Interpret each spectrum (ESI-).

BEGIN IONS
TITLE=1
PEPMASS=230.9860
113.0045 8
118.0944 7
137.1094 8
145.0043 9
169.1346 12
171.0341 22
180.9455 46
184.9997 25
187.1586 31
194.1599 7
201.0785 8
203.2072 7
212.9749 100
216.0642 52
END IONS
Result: Mass differences fit H2O to 212.9749. No formula scored well. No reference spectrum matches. Eluted at 58.7 min. CE 35.

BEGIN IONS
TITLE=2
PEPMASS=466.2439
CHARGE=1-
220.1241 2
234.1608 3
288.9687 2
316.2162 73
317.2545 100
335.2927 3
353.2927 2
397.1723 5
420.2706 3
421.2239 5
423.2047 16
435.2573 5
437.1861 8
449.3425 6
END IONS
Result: Tentative composition C24H36NO8-. This scan alone may not settle the call. Some main peaks are unassigned, so the spectrum may be mixed. Eluted at 59.1 min. CE 35.

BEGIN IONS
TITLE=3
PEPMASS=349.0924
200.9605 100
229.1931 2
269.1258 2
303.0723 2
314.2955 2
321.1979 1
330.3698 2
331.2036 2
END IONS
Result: Ion formula C17H17O8-; adduct and structure open. This scan alone may not settle the call. Some main peaks are unassigned, so the spectrum may be mixed. Eluted at 57.9 min. CE 35.

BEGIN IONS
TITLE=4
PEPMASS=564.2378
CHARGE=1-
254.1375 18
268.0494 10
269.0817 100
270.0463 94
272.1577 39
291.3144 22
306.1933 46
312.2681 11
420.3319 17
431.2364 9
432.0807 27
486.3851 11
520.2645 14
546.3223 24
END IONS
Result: Candidate ion formulas, none certain: C27H38N3O8S-, score 0.26. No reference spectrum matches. Eluted at 59.1 min. CE 35.

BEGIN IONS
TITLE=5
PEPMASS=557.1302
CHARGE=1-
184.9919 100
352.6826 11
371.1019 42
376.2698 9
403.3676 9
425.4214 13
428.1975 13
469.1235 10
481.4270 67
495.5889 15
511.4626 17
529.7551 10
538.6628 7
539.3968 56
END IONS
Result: Tentative composition C27H25O13-. This scan alone may not settle the call. Some main peaks are unassigned, so the spectrum may be mixed. Eluted at 58.1 min. CE 35.

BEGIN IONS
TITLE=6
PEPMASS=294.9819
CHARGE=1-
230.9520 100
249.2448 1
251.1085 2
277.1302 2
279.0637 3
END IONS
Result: Likely inorganic or metal-containing ion. Eluted at 59.0 min. CE 35.

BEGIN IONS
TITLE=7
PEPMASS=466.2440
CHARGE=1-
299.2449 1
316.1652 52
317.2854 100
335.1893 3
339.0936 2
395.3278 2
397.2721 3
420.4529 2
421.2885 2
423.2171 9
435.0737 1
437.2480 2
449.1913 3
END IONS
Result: Tentative composition C24H36NO8-. This scan alone may not settle the call. Some main peaks are unassigned, so the spectrum may be mixed. Eluted at 59.2 min. CE 35.

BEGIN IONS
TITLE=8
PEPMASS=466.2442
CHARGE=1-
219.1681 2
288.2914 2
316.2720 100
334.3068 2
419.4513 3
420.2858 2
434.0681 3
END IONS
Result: Tentative composition C24H36NO8-. This scan alone may not settle the call. Some main peaks are unassigned, so the spectrum may be mixed. Eluted at 59.0 min. CE 35.

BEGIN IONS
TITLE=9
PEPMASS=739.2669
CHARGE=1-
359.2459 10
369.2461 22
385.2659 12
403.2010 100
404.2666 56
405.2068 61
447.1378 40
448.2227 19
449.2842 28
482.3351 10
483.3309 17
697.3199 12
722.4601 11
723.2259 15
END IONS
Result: No formula scored well. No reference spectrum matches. Eluted at 58.5 min. CE 35.

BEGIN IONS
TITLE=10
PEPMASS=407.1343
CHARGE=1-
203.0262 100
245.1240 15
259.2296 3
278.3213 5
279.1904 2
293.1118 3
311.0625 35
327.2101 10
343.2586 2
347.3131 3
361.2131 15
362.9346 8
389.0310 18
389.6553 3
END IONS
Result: Candidate ion formulas, none certain: C14H24N4O8P-, score 0.15. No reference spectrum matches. Eluted at 58.1 min. CE 35.

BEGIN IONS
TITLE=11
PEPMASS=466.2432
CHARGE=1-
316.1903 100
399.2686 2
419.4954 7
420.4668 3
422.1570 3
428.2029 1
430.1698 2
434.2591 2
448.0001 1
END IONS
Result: Tentative composition C24H36NO8-. This scan alone may not settle the call. Eluted at 59.0 min. CE 35.

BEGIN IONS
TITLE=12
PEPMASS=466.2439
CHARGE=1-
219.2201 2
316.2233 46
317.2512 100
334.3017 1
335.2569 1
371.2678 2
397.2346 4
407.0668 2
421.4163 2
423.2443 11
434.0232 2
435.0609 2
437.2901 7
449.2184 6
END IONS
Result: Tentative composition C24H36NO8-. This scan alone may not settle the call. Eluted at 59.1 min. CE 35.

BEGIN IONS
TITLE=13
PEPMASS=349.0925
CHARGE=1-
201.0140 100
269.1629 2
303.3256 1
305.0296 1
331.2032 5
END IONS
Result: Ion C17H17O8-, likely [M+HCOO]- of C16H16O6; structure open. Some main peaks are unassigned, so the spectrum may be mixed. Eluted at 57.9 min. CE 35.

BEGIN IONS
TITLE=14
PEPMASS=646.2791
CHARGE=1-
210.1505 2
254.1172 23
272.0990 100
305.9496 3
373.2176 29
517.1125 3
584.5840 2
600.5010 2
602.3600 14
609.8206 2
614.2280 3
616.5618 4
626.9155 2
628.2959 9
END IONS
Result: Candidate ion formulas, none certain: C33H45NO10P-, score 0.52. Top candidate: [M-H]- of C33H46NO10P. If C33H45NO10P-: fragment formulas: 373.2176 C26H29O2-, 254.1172 C9H21NO5P-. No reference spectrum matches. Eluted at 59.6 min. CE 35.

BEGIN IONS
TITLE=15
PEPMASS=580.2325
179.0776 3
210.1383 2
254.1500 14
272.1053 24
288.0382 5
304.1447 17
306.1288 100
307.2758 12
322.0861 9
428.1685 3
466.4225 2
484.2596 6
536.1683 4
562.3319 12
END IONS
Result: Candidate ion formulas, none certain: C27H38N3O9S-, score 0.16. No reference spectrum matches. Eluted at 59.5 min. CE 35.

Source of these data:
Listed for the study as a whole: Petroselinum crispum, blank sample
Acquired on: LTQ-FT (Thermo Fisher Scientific)
This injection: organism: Petroselinum crispum; treatment: cultivation shelf grown; cultivar: Paramount; tissue: root
Data set: LC-MS analysis of parsley
Repository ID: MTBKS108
